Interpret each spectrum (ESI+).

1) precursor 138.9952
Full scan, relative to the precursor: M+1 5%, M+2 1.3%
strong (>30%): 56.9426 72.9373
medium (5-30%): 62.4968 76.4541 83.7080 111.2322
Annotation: Reads as iron adduct ion (FeC4H7N2+). This scan alone may not settle the call. Estimated probability 0.87. Eluted at 1390 s. CE 53.

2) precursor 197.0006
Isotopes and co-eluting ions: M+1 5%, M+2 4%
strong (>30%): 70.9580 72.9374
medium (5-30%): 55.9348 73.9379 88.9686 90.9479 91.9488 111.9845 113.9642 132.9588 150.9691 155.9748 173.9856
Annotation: Likely inorganic or metal-containing ion. Estimated probability 0.80. Eluted at 1394 s. CE 53.

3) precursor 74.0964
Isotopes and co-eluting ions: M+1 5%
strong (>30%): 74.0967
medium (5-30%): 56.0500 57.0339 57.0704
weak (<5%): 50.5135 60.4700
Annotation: The ion is C4H12N+. Eluted at 1397 s. CE 53.

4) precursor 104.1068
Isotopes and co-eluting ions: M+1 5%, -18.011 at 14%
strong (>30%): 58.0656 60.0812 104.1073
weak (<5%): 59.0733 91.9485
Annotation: Tentatively Choline, C[N+](C)(C)CCO (C5H14NO, [M]+). Estimated probability 0.67. Eluted at 1397 s. CE 53.
Peaks: 58.0656 C3H8N+ (C2H6O lost); 60.0812 C3H10N+ (C2H4O lost); 104.1073 C5H14NO+ (precursor)
Structure candidates for C5H14NO [M]+, most likely first: Choline, C[N+](C)(C)CCO (0.67); not listed (0.33)

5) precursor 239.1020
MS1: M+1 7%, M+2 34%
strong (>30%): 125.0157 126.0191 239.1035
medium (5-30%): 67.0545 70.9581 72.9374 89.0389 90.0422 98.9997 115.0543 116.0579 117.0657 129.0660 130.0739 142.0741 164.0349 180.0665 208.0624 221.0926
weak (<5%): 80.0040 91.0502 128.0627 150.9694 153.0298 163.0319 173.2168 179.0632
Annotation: The ion is C13H17ClNO+. What was isolated is the M+1 isotope of that ion. Eluted at 1397 s. CE 53.

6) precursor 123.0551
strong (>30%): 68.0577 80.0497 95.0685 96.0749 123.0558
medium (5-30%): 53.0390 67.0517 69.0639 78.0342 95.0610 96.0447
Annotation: The ion is C6H7N2O+. The spectrum may be mixed. Eluted at 1397 s. CE 53.

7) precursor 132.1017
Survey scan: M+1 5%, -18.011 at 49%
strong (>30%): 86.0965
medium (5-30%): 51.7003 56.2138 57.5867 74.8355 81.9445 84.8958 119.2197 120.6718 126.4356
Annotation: Likely formula C6H13NO2 ([M+H]+, ion C6H14NO2+). Some main peaks are unassigned, so the spectrum may be mixed. Eluted at 1394 s. CE 53.

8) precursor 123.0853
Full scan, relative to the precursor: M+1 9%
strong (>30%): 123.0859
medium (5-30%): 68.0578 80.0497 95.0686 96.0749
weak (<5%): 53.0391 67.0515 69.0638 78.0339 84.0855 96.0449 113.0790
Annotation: Neutral losses: HCN to 96.0749. Eluted at 1397 s. CE 53.

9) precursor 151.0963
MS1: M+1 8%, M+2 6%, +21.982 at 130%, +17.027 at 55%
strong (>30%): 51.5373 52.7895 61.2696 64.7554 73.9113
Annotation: Tentative composition C6H15O4+. This scan alone may not settle the call. Some main peaks are unassigned, so the spectrum may be mixed. Eluted at 1394 s. CE 53.

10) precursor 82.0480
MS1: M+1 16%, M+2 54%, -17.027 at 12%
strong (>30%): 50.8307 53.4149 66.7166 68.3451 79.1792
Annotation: The ion is C4H5N2+. What was isolated is the M+1 isotope of that ion. Eluted at 1388 s. CE 53.

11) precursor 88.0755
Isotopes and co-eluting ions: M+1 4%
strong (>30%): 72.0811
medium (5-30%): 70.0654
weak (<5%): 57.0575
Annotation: Likely formula C4H9NO ([M+H]+, ion C4H10NO+). Eluted at 1397 s. CE 53.

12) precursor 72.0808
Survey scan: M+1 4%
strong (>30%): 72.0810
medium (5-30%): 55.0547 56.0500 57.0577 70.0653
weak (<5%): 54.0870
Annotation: The ion is C4H10N+. Estimated probability 1.00. Eluted at 1394 s. CE 53.
Peaks: 55.0547 C4H7+ (NH3 lost); 56.0500 C3H6N+ (CH4 lost); 72.0810 C4H10N+ (precursor)

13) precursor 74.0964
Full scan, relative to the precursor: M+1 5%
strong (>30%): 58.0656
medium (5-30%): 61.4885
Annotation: The ion is C4H12N+. This scan alone may not settle the call. Estimated probability 0.98. Eluted at 1391 s. CE 53.
Peaks: 58.0656 C3H8N+ (CH4 lost)
Structure candidates for C4H11N [M+H]+, most likely first: Sec-Butylamine, CCC(C)N (0.13); Diethylamine, CCNCC (0.09); N-Isopropylmethylamine, CNC(C)C (0.07); N-Butylamine, CCCCN (0.07); N-methylpropylamine, CCCNC (0.06); not listed (0.58)

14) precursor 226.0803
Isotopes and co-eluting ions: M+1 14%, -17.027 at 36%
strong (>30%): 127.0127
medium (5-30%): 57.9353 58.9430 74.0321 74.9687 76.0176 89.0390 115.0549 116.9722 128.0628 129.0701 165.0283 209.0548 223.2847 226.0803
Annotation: The ion is C12H15ClNO+. What was isolated is the M+2 isotope of that ion. Eluted at 1391 s. CE 53.

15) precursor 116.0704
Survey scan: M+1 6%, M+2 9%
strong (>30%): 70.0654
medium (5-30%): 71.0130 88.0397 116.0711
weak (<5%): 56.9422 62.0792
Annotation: Tentatively Proline, O=C(O)C1CCCN1 (C5H9NO2, [M+H]+). Class: Carboxylic acids and derivatives. Estimated probability 0.59. Eluted at 1394 s. CE 53.
Peaks: 70.0654 C4H8N+ (CH2O2 lost); 71.0130 C3H3O2+ (C2H7N lost); 88.0397 C3H6NO2+ (C2H4 lost); 116.0711 C5H10NO2+ (precursor)
Structure candidates for C5H9NO2 [M+H]+, most likely first: Proline, O=C(O)C1CCCN1 (0.59); not listed (0.41)

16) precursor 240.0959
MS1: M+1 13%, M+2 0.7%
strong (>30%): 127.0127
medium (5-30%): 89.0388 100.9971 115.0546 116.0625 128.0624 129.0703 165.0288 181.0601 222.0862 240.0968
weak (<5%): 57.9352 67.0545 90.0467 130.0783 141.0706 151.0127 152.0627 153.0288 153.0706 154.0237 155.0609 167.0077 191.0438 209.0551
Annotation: The ion is C13H17ClNO+. What was isolated is the M+2 isotope of that ion. Eluted at 1393 s. CE 53.

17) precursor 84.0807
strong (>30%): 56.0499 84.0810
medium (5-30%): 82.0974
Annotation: The ion is C5H10N+. This scan alone may not settle the call. Estimated probability 0.98. The spectrum may be mixed. Eluted at 1390 s. CE 53.
Peaks: 56.0499 C3H6N+ (C2H4 lost); 84.0810 C5H10N+ (precursor)

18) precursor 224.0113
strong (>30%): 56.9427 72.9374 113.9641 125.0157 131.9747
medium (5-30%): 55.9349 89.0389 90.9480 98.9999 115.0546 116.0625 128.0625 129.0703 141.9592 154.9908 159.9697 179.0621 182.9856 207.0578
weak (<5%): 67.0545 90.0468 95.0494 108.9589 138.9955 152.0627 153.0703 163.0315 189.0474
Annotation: Reads as iron adduct ion (FeC7H10N3O2+). Estimated probability 0.87. The spectrum may be mixed. Eluted at 1394 s. CE 53.

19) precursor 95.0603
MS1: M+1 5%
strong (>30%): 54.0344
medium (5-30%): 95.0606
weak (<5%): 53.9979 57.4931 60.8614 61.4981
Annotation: The ion is C5H7N2+. Estimated probability 1.00. Eluted at 1394 s. CE 53.
Peaks: 54.0344 C3H4N+ (C2H3N lost); 95.0606 C5H7N2+ (precursor)

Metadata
Organism: Rattus norvegicus
Instrument: Thermo Q Exactive Orbitrap
Sample metadata: health: control (group housed); treatment: vehicle (saline); time: 3 weeks treatment; material: serum; group: Control; chromatography: HILIC; SeQuant ZIC-HILIC (150 x 2.1mm,5um)
Title: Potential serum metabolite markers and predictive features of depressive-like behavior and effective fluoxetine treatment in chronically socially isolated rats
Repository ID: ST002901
